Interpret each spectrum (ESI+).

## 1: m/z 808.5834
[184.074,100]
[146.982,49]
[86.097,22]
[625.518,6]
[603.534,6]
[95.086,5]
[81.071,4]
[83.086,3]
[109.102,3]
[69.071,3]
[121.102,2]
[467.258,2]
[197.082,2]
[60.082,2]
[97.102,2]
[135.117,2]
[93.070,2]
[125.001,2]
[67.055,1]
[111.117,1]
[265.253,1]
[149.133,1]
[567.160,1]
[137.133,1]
Tentative composition C44H84NNaO8P+. Elutes at 1489 s.
Peaks: 86.097 = C5H12N+; 95.086 = C7H11+; 146.982 = C2H5NaO4P+; 603.534 = C37H72NaO4+

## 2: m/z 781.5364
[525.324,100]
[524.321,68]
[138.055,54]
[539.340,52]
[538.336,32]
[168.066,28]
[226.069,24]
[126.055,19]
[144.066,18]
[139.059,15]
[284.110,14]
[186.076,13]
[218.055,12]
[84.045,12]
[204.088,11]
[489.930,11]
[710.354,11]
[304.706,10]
By mass alone: 144.066 C6H10NO3+, 138.055 C7H8NO2+, 126.055 C6H8NO2+, 84.045 C4H6NO+. Elutes at 1500 s.

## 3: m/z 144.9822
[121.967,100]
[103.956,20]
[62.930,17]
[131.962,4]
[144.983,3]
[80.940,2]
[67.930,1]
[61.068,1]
Reads as inorganic or metal-containing ion. Elutes at 1503 s.

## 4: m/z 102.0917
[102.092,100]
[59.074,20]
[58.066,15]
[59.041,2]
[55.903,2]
Tentative composition C5H12NO+. Elutes at 1504 s.
Peaks: 58.066 = C3H8N+ (C2H4O lost); 102.092 = C5H12NO+ precursor

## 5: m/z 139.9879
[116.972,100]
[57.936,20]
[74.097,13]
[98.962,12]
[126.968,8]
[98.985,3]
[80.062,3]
Reads as inorganic or metal-containing ion. Elutes at 1505 s.

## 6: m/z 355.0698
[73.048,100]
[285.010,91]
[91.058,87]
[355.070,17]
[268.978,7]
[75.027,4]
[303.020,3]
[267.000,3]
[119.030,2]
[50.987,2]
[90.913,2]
Reads as siloxane background ion. Elutes at 1511 s.

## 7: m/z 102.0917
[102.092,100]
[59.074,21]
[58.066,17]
[M]+ of C5H12NO; probably Glycine betaine aldehyde, C[N+](C)(C)CC=O or a near isomer. Elutes at 1514 s.
Structure candidates for C5H12NO [M]+, most likely first: Glycine betaine aldehyde, C[N+](C)(C)CC=O 48%; other 52%
Peaks: 58.066 = C3H8N+ (C2H4O lost); 102.092 = C5H12NO+ precursor

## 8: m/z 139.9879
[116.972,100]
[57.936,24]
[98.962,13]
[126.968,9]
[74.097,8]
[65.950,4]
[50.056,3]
Reads as nickel adduct ion (NiC4H6N2+). Elutes at 1518 s.

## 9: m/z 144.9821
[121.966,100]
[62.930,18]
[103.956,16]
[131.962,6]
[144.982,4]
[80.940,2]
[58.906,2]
Reads as inorganic or metal-containing ion. Elutes at 1536 s.

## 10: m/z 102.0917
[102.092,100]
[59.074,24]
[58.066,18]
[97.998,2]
Tentative composition C5H12NO+. Elutes at 1568 s.
Peaks: 58.066 = C3H8N+ (C2H4O lost); 102.092 = C5H12NO+ precursor

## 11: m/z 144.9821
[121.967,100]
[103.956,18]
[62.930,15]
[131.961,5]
Reads as inorganic or metal-containing ion. Elutes at 1581 s.

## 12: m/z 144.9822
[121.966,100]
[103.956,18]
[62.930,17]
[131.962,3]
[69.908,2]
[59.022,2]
Reads as inorganic or metal-containing ion. Elutes at 1603 s.

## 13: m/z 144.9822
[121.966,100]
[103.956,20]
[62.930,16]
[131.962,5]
Reads as inorganic or metal-containing ion. Elutes at 1621 s.

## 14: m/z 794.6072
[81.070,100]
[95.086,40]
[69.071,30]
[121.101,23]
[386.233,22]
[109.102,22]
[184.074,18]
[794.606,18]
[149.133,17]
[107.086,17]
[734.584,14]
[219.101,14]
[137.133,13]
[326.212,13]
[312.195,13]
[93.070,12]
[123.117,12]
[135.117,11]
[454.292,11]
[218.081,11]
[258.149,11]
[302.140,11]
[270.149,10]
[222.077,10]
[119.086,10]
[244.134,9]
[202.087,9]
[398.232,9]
By mass alone: 149.133 C11H17+, 137.133 C10H17+, 123.117 C9H15+, 121.101 C9H13+, 119.086 C9H11+, 109.102 C8H13+, 107.086 C8H11+, 95.086 C7H11+, 93.070 C7H9+, 81.070 C6H9+, 69.071 C5H9+. Elutes at 1626 s.

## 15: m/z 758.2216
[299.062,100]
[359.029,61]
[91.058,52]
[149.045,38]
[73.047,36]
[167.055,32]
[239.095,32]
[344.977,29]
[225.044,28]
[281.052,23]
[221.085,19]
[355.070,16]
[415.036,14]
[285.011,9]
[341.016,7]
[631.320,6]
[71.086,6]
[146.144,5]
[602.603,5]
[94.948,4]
By mass alone: 149.045 C5H9O5+, 71.086 C5H11+. Elutes at 1633 s.

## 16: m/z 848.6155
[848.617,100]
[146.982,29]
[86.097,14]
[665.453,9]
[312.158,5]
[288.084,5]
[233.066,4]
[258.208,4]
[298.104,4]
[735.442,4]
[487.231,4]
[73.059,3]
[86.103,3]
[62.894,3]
Tentative composition C49H87NO8P+. This scan alone may not settle the call. Elutes at 1646 s.

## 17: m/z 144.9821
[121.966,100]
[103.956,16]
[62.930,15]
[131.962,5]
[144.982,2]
Reads as inorganic or metal-containing ion. Elutes at 1646 s.

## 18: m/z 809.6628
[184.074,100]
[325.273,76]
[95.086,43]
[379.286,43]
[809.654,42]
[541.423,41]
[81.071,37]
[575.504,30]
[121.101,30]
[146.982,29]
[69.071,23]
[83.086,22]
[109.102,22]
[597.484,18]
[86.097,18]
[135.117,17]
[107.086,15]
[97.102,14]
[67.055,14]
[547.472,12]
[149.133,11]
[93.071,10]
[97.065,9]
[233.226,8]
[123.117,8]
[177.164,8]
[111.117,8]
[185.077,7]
By mass alone: 149.133 C11H17+, 135.117 C10H15+, 123.117 C9H15+, 121.101 C9H13+, 111.117 C8H15+, 109.102 C8H13+, 107.086 C8H11+, 97.102 C7H13+, 97.065 C6H9O+, 95.086 C7H11+, 93.071 C7H9+, 86.097 C5H12N+, 83.086 C6H11+, 81.071 C6H9+, 69.071 C5H9+, 67.055 C5H7+. Elutes at 1651 s.

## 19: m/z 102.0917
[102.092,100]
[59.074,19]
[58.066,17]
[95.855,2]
Tentative composition C5H12NO+. Elutes at 1657 s.
Peaks: 58.066 = C3H8N+ (C2H4O lost); 102.092 = C5H12NO+ precursor

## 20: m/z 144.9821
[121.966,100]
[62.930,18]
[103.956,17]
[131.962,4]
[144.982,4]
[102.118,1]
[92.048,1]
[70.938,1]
Reads as inorganic or metal-containing ion. Elutes at 1667 s.

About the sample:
Sample origin: Caenorhabditis elegans
MS platform: Q Exactive HF
Genotype: glo-1 null mutant
Method: MS2 acquisition: top5
Material: worm body (endo-metabolome)
Title: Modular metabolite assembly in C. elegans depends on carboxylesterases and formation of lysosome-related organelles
Tags: metabolomics, C. elegans, carboxylesterase, biosynthesis, Lysosome related organelles, Gut granules
Repository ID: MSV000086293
